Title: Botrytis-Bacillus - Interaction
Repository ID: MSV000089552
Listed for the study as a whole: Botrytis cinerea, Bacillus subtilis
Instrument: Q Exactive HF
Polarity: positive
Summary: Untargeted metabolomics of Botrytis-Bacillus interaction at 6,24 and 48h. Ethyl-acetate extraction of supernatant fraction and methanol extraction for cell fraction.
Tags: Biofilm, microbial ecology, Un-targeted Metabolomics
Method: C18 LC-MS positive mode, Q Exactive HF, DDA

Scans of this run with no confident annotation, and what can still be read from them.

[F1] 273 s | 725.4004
182.118 (100, C10H16NO2+), 251.143 (85, C18H19O+), 70.066 (69, C4H8N+), 145.101 (47, C11H13+), 223.148 (43, C17H19+), 432.253 (42, C28H34NO3+), 234.113 (38, C13H16NO3+), 143.086 (38, C11H11+), 68.050 (35, C4H6N+), 122.060 (35, C7H8NO+), 209.132 (34, C16H17+), 131.086 (32, C10H11+), 157.101 (31, C12H13+), 121.065 (30, C8H9O+)
Tentative composition C40H57N2O10+. Estimated probability 0.59.

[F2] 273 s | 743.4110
182.118 (100, C10H16NO2+), 251.143 (43, C18H19O+), 70.066 (35, C4H8N+), 136.112 (32, C9H14N+), 223.148 (29, C17H19+), 209.132 (29, C16H17+), 145.101 (26, C11H13+), 143.086 (22, C11H11+), 119.086 (21, C9H11+), 131.086 (19, C10H11+), 157.101 (19, C12H13+), 105.070 (17, C8H9+), 432.254 (16, C28H34NO3+), 164.107 (16, C10H14NO+)
Tentative composition C40H59N2O11+. Estimated probability 0.59.

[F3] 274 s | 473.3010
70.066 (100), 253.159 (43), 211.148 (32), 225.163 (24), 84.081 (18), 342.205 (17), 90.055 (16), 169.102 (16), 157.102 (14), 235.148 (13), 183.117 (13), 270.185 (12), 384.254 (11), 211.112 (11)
Tentative formulas, best first: C27H41N2O5+ (score 0.64, explains 78%). If C27H41N2O5+: fragment formulas: 384.254 C24H34NO3+, 270.185 C18H24NO+, 253.159 C18H21O+, 235.148 C18H19+, 225.163 C17H21+, 211.148 C16H19+, 211.112 C15H15O+, 183.117 C14H15+, 169.102 C13H13+, 157.102 C12H13+, 90.055 C3H8NO2+, 84.081 C5H10N+, 70.066 C4H8N+. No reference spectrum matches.

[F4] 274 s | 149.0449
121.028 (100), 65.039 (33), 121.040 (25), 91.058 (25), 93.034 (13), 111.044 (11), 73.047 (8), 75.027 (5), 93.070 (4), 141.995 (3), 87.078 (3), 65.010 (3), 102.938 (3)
Small ions: 111.044 C6H7O2+. No formula scored well. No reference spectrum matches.

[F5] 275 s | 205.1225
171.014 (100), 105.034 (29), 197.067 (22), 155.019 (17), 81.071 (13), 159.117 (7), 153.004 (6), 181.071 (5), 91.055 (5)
Likely formula C13H16O2 ([M+H]+, ion C13H17O2+). Some main peaks are unassigned, so the spectrum may be mixed.

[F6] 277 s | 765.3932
765.392 (100, C40H58N2NaO11+ (precursor)), 603.340 (97, C34H48N2NaO6+), 542.272 (85, C25H43NaO11+•), 380.220 (53, C22H31NNaO3+), 673.330 (43, C33H50N2NaO11+), 450.209 (40), 511.278 (35, C27H40N2NaO6+), 217.895 (33), 288.157 (19, C15H23NNaO3+), 585.330 (10, C34H46N2NaO5+), 204.100 (9, C10H15NNaO2+), 422.230 (8, C24H33NNaO4+), 540.294 (7, C29H43NNaO7+), 330.167 (7)
[M+Na]+ of C40H58N2O11; a weak lead is CC(C=CC=CC=CCNC(=O)C(CC(C)C)OC1OC(CO)C(O)C(O)C1O)=CC=CC=C(C)C(O)CC(=O)NC(C)=CC=CC=CC(C)C(=O)O or something close to it. Likely class: Fatty Acyls. Estimated probability 0.53.
Candidates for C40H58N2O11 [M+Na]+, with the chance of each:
  CC(C=CC=CC=CCNC(=O)C(CC(C)C)OC1OC(CO)C(O)C(O)C1O)=CC=CC=C(C)C(O)CC(=O)NC(C)=CC=CC=CC(C)C(=O)O, p=0.53
  other, p=0.47

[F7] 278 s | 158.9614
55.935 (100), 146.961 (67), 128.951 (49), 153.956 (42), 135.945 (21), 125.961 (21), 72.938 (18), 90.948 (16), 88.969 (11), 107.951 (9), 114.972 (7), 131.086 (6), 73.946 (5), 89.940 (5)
Reads as inorganic or metal-containing ion. Estimated probability 0.80.

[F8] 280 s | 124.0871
124.087 (100, C6H10N3+ (precursor)), 83.061 (13, C4H7N2+), 102.878 (5)
The ion is C6H10N3+. A better scan would help confirm this. Estimated probability 0.95.

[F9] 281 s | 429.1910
133.065 (100, C9H9O+), 119.086 (33, C9H11+), 81.034 (6, C5H5O+), 105.070 (5, C8H9+), 318.262 (4), 59.933 (3)
Tentative composition C24H29O7+. Estimated probability 0.88.

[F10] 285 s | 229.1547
145.097 (100, C6H13N2O2+), 57.071 (52, C4H9+), 146.081 (47, C6H12NO3+), 59.050 (45, C3H7O+), 85.065 (26, C5H9O+), 82.066 (8, C5H8N+), 100.076 (6, C5H10NO+), 201.090 (4), 227.102 (4), 63.991 (4), 221.039 (4)
Likely formula C11H20N2O3 ([M+H]+, ion C11H21N2O3+). Estimated probability 0.72.
Candidates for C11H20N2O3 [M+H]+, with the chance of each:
  Oximoaspergillimide, CC(C)CC(=O)NC(=O)C(CC(C)C)=NO, p=0.35
  other, p=0.65

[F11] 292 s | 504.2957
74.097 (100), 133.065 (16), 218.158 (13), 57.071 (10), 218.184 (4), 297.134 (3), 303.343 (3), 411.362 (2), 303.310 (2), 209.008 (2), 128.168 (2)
Tentative formulas, best first: C28H42NO7+ (score 0.58, explains 55%). If C28H42NO7+: fragment formulas: 133.065 C9H9O+, 57.071 C4H9+. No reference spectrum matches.

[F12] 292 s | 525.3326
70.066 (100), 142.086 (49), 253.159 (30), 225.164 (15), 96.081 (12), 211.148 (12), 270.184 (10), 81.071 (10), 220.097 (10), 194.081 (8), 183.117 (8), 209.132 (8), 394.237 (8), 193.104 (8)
Small ions: 142.086 C7H12NO2+, 96.081 C6H10N+. No formula scored well. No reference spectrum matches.

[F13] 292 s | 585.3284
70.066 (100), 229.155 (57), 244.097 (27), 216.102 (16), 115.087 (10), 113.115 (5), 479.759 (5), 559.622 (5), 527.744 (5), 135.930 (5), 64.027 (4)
Small ions: 115.087 C5H11N2O+, 70.066 C4H8N+. Often a marker: 70.066 (proline immonium); isomers are possible. Tentative formulas, best first: C31H45N4O7+ (score 0.17, explains 69%). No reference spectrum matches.

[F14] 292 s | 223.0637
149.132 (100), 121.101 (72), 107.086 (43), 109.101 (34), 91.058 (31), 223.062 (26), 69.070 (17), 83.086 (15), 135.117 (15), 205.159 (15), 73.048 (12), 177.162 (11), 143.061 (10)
Small ions: 107.086 C8H11+, 83.086 C6H11+, 69.070 C5H9+. No formula scored well. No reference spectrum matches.

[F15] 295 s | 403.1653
210.092 (100, C14H12NO+), 182.097 (36, C13H12N+), 357.159 (30), 222.129 (10), 329.167 (10), 115.055 (9, C9H7+), 303.331 (9), 165.069 (6, C13H9+), 238.086 (6, C15H12NO2+), 74.097 (4, C4H12N+), 170.096 (4), 233.138 (4), 126.935 (4), 201.877 (3)
Likely formula C24H22N2O4 ([M+H]+, ion C24H23N2O4+). Estimated probability 0.86.

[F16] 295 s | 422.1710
263.081 (100, C16H11N2O2+), 309.087 (51), 281.092 (36, C16H13N2O3+), 422.170 (13, C23H24N3O5+ (precursor)), 376.164 (7), 206.084 (4), 303.347 (3), 303.311 (3), 309.046 (3), 235.087 (3), 180.097 (2), 404.160 (2), 54.016 (2), 69.935 (2)
Likely formula C23H23N3O5 ([M+H]+, ion C23H24N3O5+). Estimated probability 0.88.
Candidates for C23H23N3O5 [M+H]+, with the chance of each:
  CC(C)CC(NC(=O)c1cc2c([nH]c3ccccc32)c(-c2ccc(CO)o2)n1)C(=O)O (in silico), p=0.11
  CCC(C)C(NC(=O)c1cc2c([nH]c3ccccc32)c(-c2ccc(CO)o2)n1)C(=O)O (in silico), p=0.08
  other, p=0.81

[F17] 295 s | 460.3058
120.081 (100, C8H10N+), 166.087 (40, C9H12NO2+), 277.215 (7), 136.075 (6, C8H10NO+), 79.934 (6)
Likely formula C27H41NO5 ([M+H]+, ion C27H42NO5+). Likely class: Carboxylic acids and derivatives. Estimated probability 0.83.

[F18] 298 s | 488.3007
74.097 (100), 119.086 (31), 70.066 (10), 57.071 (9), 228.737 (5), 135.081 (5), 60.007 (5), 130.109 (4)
Tentative formulas, best first: C28H42NO6+ (score 0.51, explains 58%). If C28H42NO6+: fragment formulas: 135.081 C9H11O+, 119.086 C9H11+, 74.097 C4H12N+, 70.066 C4H8N+, 60.007 CH2NO2+, 57.071 C4H9+. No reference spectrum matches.

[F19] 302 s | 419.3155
71.086 (100, C5H11+), 149.023 (89, C8H5O3+), 57.071 (50, C4H9+), 85.102 (47, C6H13+), 218.837 (19), 218.810 (11), 303.329 (6), 230.287 (4), 287.343 (4), 356.693 (4), 62.908 (3), 175.887 (3)
Likely formula C26H42O4 ([M+H]+, ion C26H43O4+). Estimated probability 0.96.
Candidates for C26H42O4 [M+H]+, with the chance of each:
  Diisononyl phthalate, CC(C)CCCCCCOC(=O)c1ccccc1C(=O)OCCCCCCC(C)C, p=0.30
  Bis(3,5,5-trimethylhexyl) phthalate, CC(CCOC(=O)c1ccccc1C(=O)OCCC(C)CC(C)(C)C)CC(C)(C)C, p=0.05
  bis(2,4-dimethylheptyl) benzene-1,2-dicarboxylate, CCCC(C)CC(C)COC(=O)c1ccccc1C(=O)OCC(C)CC(C)CCC, p=0.03
  other, p=0.62

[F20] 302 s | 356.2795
106.050 (100, C3H8NO3+), 60.045 (38, C2H6NO+), 88.040 (15, C3H6NO2+), 69.070 (10, C5H9+), 83.086 (6, C6H11+), 120.066 (6, C4H10NO3+), 102.055 (5, C4H8NO2+), 74.061 (4, C3H8NO+), 225.163 (4, C17H21+), 55.055 (4), 81.071 (4), 109.102 (4), 242.225 (3), 56.050 (3)
Tentatively the lipid FA 17:1 amide of serine (C20H37NO4, [M+H]+). Estimated probability 0.61.

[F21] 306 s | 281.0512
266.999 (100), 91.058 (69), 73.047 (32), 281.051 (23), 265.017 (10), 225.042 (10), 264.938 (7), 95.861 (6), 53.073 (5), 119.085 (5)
Reads as siloxane background ion. Estimated probability 0.95.

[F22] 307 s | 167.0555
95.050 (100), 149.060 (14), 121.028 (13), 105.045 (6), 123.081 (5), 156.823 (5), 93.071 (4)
No formula scored well. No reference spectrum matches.

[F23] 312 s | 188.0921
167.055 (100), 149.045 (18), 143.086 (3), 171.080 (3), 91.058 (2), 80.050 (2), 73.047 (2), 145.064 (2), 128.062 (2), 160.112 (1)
Reads as siloxane background ion. Estimated probability 0.95.

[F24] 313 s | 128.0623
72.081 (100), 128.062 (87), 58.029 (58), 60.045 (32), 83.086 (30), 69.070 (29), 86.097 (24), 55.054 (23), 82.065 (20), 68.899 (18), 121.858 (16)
No formula scored well. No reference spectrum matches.

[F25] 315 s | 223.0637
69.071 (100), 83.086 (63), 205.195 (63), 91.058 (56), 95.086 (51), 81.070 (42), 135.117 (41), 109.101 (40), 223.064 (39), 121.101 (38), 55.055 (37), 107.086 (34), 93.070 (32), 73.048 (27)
Reads as metal adduct ion. A better scan would help confirm this. Estimated probability 0.82.

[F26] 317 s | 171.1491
89.071 (100, C3H9N2O+), 72.045 (94, C3H6NO+), 171.149 (87, C9H19N2O+ (precursor)), 83.086 (25, C6H11+), 55.055 (11, C4H7+), 100.112 (9, C6H14N+), 143.085 (5), 128.062 (4), 148.977 (3), 156.093 (3), 69.070 (2), 152.083 (2), 80.954 (2), 88.901 (2)
Likely formula C9H18N2O ([M+H]+, ion C9H19N2O+). Estimated probability 0.89.
Candidates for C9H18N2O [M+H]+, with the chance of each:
  3-Cyclohexyl-1,1-dimethylurea, CN(C)C(=O)NC1CCCCC1, p=0.28
  other, p=0.72

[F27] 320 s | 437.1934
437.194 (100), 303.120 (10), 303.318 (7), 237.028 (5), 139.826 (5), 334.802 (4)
Likely formula C24H30O6 ([M+Na]+, ion C24H30NaO6+).

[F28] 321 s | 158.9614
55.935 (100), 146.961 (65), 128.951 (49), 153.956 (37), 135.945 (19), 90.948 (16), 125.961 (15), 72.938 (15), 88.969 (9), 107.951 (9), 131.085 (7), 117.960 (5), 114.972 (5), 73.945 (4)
Reads as inorganic or metal-containing ion. Estimated probability 0.80.

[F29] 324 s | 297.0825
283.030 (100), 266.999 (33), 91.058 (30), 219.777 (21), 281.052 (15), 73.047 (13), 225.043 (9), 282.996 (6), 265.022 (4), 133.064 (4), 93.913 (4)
Probably not a sample metabolite as such: iron adduct ion, FeC10H25O4S+. Estimated probability 0.68.
